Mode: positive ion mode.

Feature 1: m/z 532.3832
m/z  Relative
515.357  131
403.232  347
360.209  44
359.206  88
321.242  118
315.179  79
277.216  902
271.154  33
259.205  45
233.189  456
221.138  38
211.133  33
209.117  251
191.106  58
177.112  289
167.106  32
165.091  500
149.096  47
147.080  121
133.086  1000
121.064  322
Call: Fragments with one fitting formula: 133.086 C6H13O3+, 121.064 C8H9O+. tR 13.4 min.

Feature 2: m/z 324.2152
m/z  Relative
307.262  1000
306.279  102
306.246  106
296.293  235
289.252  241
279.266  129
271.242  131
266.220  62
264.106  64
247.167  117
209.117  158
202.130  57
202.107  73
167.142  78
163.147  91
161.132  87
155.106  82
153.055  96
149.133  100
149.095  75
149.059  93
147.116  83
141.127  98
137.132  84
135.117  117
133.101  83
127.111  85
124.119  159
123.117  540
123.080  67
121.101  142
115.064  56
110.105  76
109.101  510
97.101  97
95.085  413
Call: Fragments with one fitting formula: 163.147 C12H19+, 161.132 C12H17+, 155.106 C9H15O2+, 153.055 C8H9O3+, 147.116 C11H15+, 137.132 C10H17+, 135.117 C10H15+, 133.101 C10H13+, 127.111 C8H15O+, 123.117 C9H15+, 123.080 C8H11O+, 121.101 C9H13+, 109.101 C8H13+, 97.101 C7H13+, 95.085 C7H11+. tR 13.6 min.

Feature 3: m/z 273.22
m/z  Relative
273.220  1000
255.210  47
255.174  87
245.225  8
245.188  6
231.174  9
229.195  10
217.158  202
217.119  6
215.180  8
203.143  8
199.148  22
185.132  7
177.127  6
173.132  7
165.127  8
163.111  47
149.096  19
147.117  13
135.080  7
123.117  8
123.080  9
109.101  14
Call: Fragments with one fitting formula: 163.111 C11H15O+, 149.096 C10H13O+, 147.117 C11H15+, 109.101 C8H13+. tR 13.7 min.

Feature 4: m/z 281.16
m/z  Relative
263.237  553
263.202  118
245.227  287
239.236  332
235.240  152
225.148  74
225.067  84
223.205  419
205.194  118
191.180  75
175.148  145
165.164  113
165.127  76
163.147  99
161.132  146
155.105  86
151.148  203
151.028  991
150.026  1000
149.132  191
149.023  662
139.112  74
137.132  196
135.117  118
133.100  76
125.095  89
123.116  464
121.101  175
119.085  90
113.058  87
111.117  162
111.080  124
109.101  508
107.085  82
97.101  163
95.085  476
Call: Fragments with one fitting formula: 165.127 C11H17O+, 163.147 C12H19+, 133.100 C10H13+, 123.116 C9H15+, 119.085 C9H11+, 111.117 C8H15+, 97.101 C7H13+, 95.085 C7H11+. tR 14.1 min.

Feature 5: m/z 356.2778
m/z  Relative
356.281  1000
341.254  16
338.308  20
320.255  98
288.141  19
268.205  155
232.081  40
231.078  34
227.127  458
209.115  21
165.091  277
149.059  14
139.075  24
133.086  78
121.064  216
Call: Fragments with one fitting formula: 133.086 C6H13O3+, 121.064 C8H9O+. tR 14.4 min.

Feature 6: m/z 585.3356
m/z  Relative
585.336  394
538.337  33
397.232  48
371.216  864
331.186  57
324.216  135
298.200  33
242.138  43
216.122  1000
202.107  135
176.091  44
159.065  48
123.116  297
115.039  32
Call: Fragments with one fitting formula: 123.116 C9H15+. tR 14.5 min.

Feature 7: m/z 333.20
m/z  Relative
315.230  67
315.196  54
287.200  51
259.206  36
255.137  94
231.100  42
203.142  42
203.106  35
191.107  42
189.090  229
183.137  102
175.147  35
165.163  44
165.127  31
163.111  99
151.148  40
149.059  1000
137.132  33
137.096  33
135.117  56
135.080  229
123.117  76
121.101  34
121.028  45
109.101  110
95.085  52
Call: Fragments with one fitting formula: 163.111 C11H15O+, 135.117 C10H15+, 135.080 C9H11O+, 123.117 C9H15+, 109.101 C8H13+, 95.085 C7H11+. tR 14.6 min.

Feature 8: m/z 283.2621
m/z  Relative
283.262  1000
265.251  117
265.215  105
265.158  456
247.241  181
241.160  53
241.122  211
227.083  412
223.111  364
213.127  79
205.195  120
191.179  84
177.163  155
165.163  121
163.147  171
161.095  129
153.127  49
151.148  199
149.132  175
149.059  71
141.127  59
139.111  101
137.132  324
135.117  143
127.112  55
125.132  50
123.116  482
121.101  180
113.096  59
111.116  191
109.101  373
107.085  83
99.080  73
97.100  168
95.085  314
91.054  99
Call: Fragments with one fitting formula: 165.163 C12H21+, 151.148 C11H19+, 141.127 C9H17O+, 139.111 C9H15O+, 137.132 C10H17+, 127.112 C8H15O+, 125.132 C9H17+, 123.116 C9H15+, 113.096 C7H13O+, 111.116 C8H15+, 109.101 C8H13+, 99.080 C6H11O+, 97.100 C7H13+, 95.085 C7H11+. tR 14.7 min.

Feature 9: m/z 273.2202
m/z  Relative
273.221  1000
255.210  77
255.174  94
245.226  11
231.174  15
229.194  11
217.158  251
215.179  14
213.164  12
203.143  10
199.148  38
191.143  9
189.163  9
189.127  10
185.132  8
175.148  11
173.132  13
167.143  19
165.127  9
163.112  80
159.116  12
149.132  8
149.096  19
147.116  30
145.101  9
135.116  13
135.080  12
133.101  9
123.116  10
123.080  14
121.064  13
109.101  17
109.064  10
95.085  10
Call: Fragments with one fitting formula: 173.132 C13H17+, 167.143 C11H19O+, 163.112 C11H15O+, 149.096 C10H13O+, 147.116 C11H15+, 135.116 C10H15+, 123.080 C8H11O+, 121.064 C8H9O+, 109.101 C8H13+. tR 14.7 min.

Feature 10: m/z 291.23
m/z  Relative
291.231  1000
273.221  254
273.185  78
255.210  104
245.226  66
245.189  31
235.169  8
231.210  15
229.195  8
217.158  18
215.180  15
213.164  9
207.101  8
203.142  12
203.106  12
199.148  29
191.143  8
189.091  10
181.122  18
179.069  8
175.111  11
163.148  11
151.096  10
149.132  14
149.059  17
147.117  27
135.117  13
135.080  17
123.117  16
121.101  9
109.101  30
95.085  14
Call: Fragments with one fitting formula: 149.132 C11H17+, 147.117 C11H15+, 135.117 C10H15+, 135.080 C9H11O+, 123.117 C9H15+, 109.101 C8H13+, 95.085 C7H11+. tR 14.7 min.

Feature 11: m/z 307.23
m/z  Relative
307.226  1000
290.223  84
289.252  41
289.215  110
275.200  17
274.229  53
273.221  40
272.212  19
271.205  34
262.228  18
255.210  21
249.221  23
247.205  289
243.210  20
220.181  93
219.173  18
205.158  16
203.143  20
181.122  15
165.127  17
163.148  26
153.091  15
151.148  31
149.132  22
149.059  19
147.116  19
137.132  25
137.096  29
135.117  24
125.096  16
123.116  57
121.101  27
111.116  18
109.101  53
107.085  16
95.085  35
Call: Fragments with one fitting formula: 107.085 C8H11+, 95.085 C7H11+. tR 14.7 min.

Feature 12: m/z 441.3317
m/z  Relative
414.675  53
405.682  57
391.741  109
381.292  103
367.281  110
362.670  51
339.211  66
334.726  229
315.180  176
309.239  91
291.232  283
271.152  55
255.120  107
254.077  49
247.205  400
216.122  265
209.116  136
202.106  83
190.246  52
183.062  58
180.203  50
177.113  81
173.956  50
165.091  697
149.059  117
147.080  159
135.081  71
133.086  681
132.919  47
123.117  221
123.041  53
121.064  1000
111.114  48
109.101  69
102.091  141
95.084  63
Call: Fragments with one fitting formula: 135.081 C9H11O+, 133.086 C6H13O3+, 123.117 C9H15+, 121.064 C8H9O+, 109.101 C8H13+. tR 14.8 min.

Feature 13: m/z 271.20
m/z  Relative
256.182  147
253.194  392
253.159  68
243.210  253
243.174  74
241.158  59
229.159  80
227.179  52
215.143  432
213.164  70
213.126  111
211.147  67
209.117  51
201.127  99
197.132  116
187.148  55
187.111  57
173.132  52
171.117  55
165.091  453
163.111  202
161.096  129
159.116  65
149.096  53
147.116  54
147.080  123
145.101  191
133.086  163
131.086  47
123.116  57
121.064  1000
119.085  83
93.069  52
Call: Fragments with one fitting formula: 133.086 C6H13O3+, 123.116 C9H15+, 93.069 C7H9+. tR 14.9 min.

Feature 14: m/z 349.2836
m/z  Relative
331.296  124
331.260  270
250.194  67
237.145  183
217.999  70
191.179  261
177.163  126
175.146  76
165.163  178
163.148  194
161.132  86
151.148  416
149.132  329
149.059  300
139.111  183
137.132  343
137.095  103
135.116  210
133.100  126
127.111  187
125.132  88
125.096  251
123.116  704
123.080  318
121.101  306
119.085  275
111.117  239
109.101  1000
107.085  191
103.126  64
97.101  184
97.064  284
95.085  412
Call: Fragments with one fitting formula: 165.163 C12H21+, 163.148 C12H19+, 161.132 C12H17+, 151.148 C11H19+, 149.132 C11H17+, 139.111 C9H15O+, 137.132 C10H17+, 135.116 C10H15+, 133.100 C10H13+, 125.132 C9H17+, 125.096 C8H13O+, 123.116 C9H15+, 123.080 C8H11O+, 121.101 C9H13+, 119.085 C9H11+, 111.117 C8H15+, 109.101 C8H13+, 107.085 C8H11+, 97.101 C7H13+, 97.064 C6H9O+, 95.085 C7H11+. tR 15.0 min.

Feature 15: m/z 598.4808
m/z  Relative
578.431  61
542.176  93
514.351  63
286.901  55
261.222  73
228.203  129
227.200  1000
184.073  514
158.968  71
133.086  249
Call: Fragments with one fitting formula: 133.086 C6H13O3+. tR 15.1 min.

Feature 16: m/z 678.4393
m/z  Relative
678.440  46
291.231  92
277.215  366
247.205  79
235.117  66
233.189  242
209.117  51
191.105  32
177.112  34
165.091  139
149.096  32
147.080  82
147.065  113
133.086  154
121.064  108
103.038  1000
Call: Fragments with one fitting formula: 133.086 C6H13O3+, 121.064 C8H9O+, 103.038 C4H7O3+. tR 15.1 min.

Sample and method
Organism or sample type: Homo sapiens
Mass spectrometer: LTQ Orbitrap Velos
Material: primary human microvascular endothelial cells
Treatment: mock infection
Extract: MPLEx chloroform phase (lipids)
Method: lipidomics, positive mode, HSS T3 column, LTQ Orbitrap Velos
Time: 36 h
Title: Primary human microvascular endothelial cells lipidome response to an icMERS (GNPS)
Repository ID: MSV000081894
